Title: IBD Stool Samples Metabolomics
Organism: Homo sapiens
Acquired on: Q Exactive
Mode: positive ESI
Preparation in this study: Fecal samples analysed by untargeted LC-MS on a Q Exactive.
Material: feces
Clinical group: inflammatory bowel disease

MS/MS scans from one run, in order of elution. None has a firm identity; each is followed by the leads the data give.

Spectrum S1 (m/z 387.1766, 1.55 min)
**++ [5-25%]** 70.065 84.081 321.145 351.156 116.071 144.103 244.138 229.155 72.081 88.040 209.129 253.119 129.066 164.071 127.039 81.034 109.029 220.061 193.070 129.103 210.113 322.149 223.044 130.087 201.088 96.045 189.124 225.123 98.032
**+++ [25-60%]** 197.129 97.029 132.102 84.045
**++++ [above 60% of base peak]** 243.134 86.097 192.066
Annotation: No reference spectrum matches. Formula candidates: C17H27N2O8+ 0.63. If C17H27N2O8+: fragments: 351.156 C17H23N2O6+, 321.145 C16H21N2O5+, 253.119 C12H17N2O4+, 243.134 C11H19N2O4+, 229.155 C11H21N2O3+, 225.123 C11H17N2O3+, 210.113 C11H16NO3+, 209.129 C11H17N2O2+, 201.088 C8H13N2O4+, 197.129 C10H17N2O2+, 192.066 C10H10NO3+, 189.124 C8H17N2O3+, 164.071 C9H10NO2+, 144.103 C7H14NO2+, 132.102 C6H14NO2+, 130.087 C6H12NO2+, 129.103 C6H13N2O+, 129.066 C5H9N2O2+, 127.039 C6H7O3+, 116.071 C5H10NO2+, 109.029 C6H5O2+, 97.029 C5H5O2+, 96.045 C5H6NO+, 88.040 C3H6NO2+, 86.097 C5H12N+, 84.081 C5H10N+, 84.045 C4H6NO+, 81.034 C5H5O+, 72.081 C4H10N+, 70.065 C4H8N+. Precursor loses 2 H2O to 351.156.

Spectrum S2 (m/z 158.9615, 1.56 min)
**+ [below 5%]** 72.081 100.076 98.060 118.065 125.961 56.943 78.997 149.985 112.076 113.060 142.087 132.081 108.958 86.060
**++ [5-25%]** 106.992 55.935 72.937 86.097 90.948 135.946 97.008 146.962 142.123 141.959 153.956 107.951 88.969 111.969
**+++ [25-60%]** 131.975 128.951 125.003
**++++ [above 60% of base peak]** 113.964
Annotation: Reads as inorganic or metal-containing ion.

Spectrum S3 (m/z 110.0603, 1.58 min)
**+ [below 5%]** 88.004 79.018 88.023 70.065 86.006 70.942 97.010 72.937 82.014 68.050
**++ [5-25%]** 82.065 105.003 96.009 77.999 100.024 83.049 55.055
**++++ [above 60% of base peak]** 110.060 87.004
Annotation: Best ion formula, uncertain: C6H8NO+. A better scan would help confirm this.

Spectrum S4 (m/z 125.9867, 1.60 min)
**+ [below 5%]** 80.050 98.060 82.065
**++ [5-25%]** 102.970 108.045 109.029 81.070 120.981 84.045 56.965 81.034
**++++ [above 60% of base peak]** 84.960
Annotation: Reads as calcium adduct ion (CaC3H4NO2+).

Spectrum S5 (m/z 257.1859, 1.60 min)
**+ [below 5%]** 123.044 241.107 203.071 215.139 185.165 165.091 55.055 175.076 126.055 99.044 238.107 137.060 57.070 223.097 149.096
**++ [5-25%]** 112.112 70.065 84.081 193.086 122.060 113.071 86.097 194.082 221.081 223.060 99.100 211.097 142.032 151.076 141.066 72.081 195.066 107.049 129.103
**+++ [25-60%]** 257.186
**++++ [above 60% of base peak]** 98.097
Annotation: Likely formula C13H24N2O3 ([M+H]+, ion C13H25N2O3+).
Annotated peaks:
- m/z 55.055 C4H7+
- m/z 57.070 C4H9+
- m/z 70.065 C4H8N+
- m/z 72.081 C4H10N+
- m/z 84.081 C5H10N+
- m/z 86.097 C5H12N+
- m/z 98.097 C6H12N+
- m/z 99.044 C5H7O2+
- m/z 107.049 C7H7O+
- m/z 112.112 C7H14N+
- m/z 113.071 C5H9N2O+
- m/z 122.060 C7H8NO+
- m/z 123.044 C7H7O2+
- m/z 126.055 C6H8NO2+
- m/z 129.103 C6H13N2O+
- m/z 137.060 C8H9O2+
- m/z 141.066 C6H9N2O2+
- m/z 165.091 C10H13O2+ loss of C3H12N2O
- m/z 185.165 C10H21N2O+ loss of C3H4O2
- m/z 215.139 C10H19N2O3+ loss of C3H6
- m/z 257.186 C13H25N2O3+ (precursor)

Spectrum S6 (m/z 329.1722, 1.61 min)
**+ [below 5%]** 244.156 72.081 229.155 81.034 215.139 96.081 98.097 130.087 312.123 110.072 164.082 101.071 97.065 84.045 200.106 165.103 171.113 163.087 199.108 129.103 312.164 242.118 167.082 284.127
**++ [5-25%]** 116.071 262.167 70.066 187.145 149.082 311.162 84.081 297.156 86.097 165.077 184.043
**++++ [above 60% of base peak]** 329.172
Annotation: Best ion formula, uncertain: C16H21N6O2+. A better scan would help confirm this.
Annotated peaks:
- m/z 70.066 C4H8N+
- m/z 72.081 C4H10N+
- m/z 81.034 C5H5O+
- m/z 84.045 C4H6NO+
- m/z 84.081 C5H10N+
- m/z 86.097 C5H12N+
- m/z 96.081 C6H10N+
- m/z 97.065 C6H9O+
- m/z 98.097 C6H12N+
- m/z 101.071 C4H9N2O+
- m/z 110.072 C5H8N3+
- m/z 116.071 C5H10NO2+
- m/z 129.103 C6H13N2O+
- m/z 130.087 C6H12NO2+
- m/z 149.082 C7H9N4+
- m/z 163.087 C9H11N2O+
- m/z 164.082 C8H10N3O+
- m/z 165.077 C7H9N4O+
- m/z 165.103 C9H13N2O+
- m/z 171.113 C8H15N2O2+
- m/z 244.156 C13H18N5+ loss of C3H3NO2
- m/z 262.167 C13H20N5O+ loss of C3HNO
- m/z 311.162 C16H19N6O+ loss of H2O
- m/z 329.172 C16H21N6O2+ (precursor)

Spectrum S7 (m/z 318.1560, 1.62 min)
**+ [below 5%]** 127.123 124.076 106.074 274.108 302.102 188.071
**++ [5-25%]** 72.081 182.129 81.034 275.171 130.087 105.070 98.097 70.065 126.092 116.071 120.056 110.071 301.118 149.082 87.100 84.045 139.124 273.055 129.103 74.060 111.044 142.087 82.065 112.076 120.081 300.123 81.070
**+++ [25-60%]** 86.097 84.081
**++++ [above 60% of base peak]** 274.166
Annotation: Best ion formula, uncertain: C15H20N5O3+.
Annotated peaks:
- m/z 70.065 C4H8N+
- m/z 72.081 C4H10N+
- m/z 74.060 C3H8NO+
- m/z 81.034 C5H5O+
- m/z 81.070 C6H9+
- m/z 82.065 C5H8N+
- m/z 84.045 C4H6NO+
- m/z 84.081 C5H10N+
- m/z 86.097 C5H12N+
- m/z 98.097 C6H12N+
- m/z 105.070 C8H9+
- m/z 110.071 C5H8N3+
- m/z 111.044 C6H7O2+
- m/z 112.076 C6H10NO+
- m/z 116.071 C5H10NO2+
- m/z 120.056 C6H6N3+
- m/z 120.081 C8H10N+
- m/z 124.076 C7H10NO+
- m/z 126.092 C7H12NO+
- m/z 127.123 C7H15N2+
- m/z 129.103 C6H13N2O+
- m/z 130.087 C6H12NO2+
- m/z 139.124 C8H15N2+
- m/z 142.087 C7H12NO2+
- m/z 149.082 C7H9N4+
- m/z 182.129 C9H16N3O+
- m/z 188.071 C11H10NO2+
- m/z 274.166 C14H20N5O+ loss of CO2
Ranked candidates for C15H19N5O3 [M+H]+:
- CC1CCN(C(=O)C(=O)O)CC1N(C)c1ncnc2[nH]ccc12 (0.08)
- CC1CCN(C(=O)CC(=O)O)CC1Nc1ncnc2[nH]ccc12 (in silico) (0.04)
- something else (0.88)

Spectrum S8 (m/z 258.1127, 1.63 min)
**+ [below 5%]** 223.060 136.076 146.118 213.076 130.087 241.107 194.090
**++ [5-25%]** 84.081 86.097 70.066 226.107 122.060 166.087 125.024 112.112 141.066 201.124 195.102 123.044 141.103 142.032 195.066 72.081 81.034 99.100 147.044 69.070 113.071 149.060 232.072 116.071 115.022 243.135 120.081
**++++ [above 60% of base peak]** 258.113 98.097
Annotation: Best ion formula, uncertain: C15H16NO3+.

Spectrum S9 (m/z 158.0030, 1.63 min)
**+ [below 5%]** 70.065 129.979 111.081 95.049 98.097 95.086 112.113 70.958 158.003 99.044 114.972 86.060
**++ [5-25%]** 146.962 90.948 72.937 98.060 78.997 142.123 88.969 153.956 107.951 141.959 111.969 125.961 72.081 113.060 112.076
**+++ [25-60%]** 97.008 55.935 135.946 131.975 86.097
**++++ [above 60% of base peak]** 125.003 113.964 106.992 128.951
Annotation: Reads as inorganic or metal-containing ion.

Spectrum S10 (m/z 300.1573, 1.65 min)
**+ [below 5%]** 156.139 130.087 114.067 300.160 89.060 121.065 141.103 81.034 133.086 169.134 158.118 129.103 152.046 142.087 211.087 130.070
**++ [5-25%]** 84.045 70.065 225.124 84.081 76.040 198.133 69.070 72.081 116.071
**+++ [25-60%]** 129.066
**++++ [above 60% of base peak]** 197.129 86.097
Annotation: Likely formula C13H21N3O5 ([M+H]+, ion C13H22N3O5+).
Annotated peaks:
- m/z 69.070 C5H9+
- m/z 70.065 C4H8N+
- m/z 72.081 C4H10N+
- m/z 76.040 C2H6NO2+
- m/z 84.045 C4H6NO+
- m/z 84.081 C5H10N+
- m/z 86.097 C5H12N+
- m/z 116.071 C5H10NO2+
- m/z 129.066 C5H9N2O2+
- m/z 130.087 C6H12NO2+
- m/z 156.139 C9H18NO+
- m/z 197.129 C10H17N2O2+
- m/z 225.124 C11H17N2O3+ loss of C2H5NO2
- m/z 300.160 C13H22N3O5+ (precursor)

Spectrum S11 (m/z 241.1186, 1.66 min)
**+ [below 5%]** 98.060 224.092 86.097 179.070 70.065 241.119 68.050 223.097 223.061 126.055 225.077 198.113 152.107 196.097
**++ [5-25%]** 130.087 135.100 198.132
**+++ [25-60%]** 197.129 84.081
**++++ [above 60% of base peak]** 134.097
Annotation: Likely formula C11H16N2O4 ([M+H]+, ion C11H17N2O4+). Likely class: Carboxylic acids and derivatives.
Annotated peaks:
- m/z 84.081 C5H10N+
- m/z 98.060 C5H8NO+
- m/z 130.087 C6H12NO2+
- m/z 134.097 C9H12N+
- m/z 197.129 C10H17N2O2+ loss of CO2
- m/z 241.119 C11H17N2O4+ (precursor)
Ranked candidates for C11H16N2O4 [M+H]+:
- NC(CCCCn1cccc1C(=O)O)C(=O)O (in silico) (0.12)
- something else (0.88)

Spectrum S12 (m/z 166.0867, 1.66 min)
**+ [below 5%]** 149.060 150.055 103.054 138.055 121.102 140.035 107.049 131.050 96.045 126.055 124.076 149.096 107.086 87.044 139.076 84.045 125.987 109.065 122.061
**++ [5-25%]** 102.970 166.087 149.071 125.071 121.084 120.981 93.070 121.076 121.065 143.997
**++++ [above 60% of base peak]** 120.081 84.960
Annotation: Likely formula C9H11NO2 ([M+H]+, ion C9H12NO2+). Some main peaks are unassigned, so the spectrum may be mixed.

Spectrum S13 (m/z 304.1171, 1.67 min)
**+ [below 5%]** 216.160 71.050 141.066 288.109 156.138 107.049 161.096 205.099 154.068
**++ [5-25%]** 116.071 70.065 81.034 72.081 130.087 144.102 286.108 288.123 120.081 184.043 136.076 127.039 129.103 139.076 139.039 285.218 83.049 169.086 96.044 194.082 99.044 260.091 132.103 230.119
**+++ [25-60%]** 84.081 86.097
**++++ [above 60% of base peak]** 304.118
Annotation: Best ion formula, uncertain: C16H18NO5+. Another ion of the same compound would help confirm this.
Annotated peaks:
- m/z 70.065 C4H8N+
- m/z 71.050 C4H7O+
- m/z 72.081 C4H10N+
- m/z 81.034 C5H5O+
- m/z 83.049 C5H7O+
- m/z 84.081 C5H10N+
- m/z 86.097 C5H12N+
- m/z 96.044 C5H6NO+
- m/z 99.044 C5H7O2+
- m/z 107.049 C7H7O+
- m/z 116.071 C5H10NO2+
- m/z 120.081 C8H10N+
- m/z 127.039 C6H7O3+
- m/z 130.087 C6H12NO2+
- m/z 136.076 C8H10NO+
- m/z 139.039 C7H7O3+
- m/z 139.076 C8H11O2+
- m/z 161.096 C11H13O+
- m/z 169.086 C9H13O3+
- m/z 194.082 C10H12NO3+
- m/z 230.119 C14H16NO2+ loss of C2H2O3
- m/z 260.091 C14H14NO4+ loss of C2H4O
- m/z 286.108 C16H16NO4+ loss of H2O
- m/z 304.118 C16H18NO5+ (precursor)

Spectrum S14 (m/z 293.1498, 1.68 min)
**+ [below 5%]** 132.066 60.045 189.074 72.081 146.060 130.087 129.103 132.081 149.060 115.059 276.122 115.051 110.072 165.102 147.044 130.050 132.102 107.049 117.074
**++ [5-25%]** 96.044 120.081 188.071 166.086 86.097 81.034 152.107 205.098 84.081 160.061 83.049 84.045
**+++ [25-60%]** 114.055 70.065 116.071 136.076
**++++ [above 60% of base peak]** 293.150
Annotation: Likely formula C15H20N2O4 ([M+H]+, ion C15H21N2O4+). Likely class: Carboxylic acids and derivatives. A better scan would help confirm this.
Annotated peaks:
- m/z 60.045 C2H6NO+
- m/z 70.065 C4H8N+
- m/z 72.081 C4H10N+
- m/z 81.034 C5H5O+
- m/z 83.049 C5H7O+
- m/z 84.045 C4H6NO+
- m/z 84.081 C5H10N+
- m/z 86.097 C5H12N+
- m/z 96.044 C5H6NO+
- m/z 107.049 C7H7O+
- m/z 114.055 C5H8NO2+
- m/z 115.051 C4H7N2O2+
- m/z 116.071 C5H10NO2+
- m/z 120.081 C8H10N+
- m/z 129.103 C6H13N2O+
- m/z 130.050 C5H8NO3+
- m/z 130.087 C6H12NO2+
- m/z 132.066 C5H10NO3+
- m/z 132.081 C9H10N+
- m/z 132.102 C6H14NO2+
- m/z 136.076 C8H10NO+
- m/z 146.060 C9H8NO+
- m/z 147.044 C9H7O2+
- m/z 149.060 C9H9O2+
- m/z 152.107 C9H14NO+
- m/z 160.061 C6H10NO4+
- m/z 165.102 C9H13N2O+
- m/z 166.086 C9H12NO2+
- m/z 188.071 C11H10NO2+
- m/z 205.098 C11H13N2O2+ loss of C4H8O2
- m/z 276.122 C15H18NO4+ loss of NH3
- m/z 293.150 C15H21N2O4+ (precursor)

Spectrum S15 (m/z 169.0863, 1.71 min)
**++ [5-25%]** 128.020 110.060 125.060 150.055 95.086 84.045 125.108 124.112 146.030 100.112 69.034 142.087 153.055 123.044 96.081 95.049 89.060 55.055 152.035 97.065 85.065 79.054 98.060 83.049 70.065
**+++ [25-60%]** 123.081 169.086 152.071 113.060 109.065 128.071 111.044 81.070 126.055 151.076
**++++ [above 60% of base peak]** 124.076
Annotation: Composition C9H13O3+; not identified further. A better scan would help confirm this.
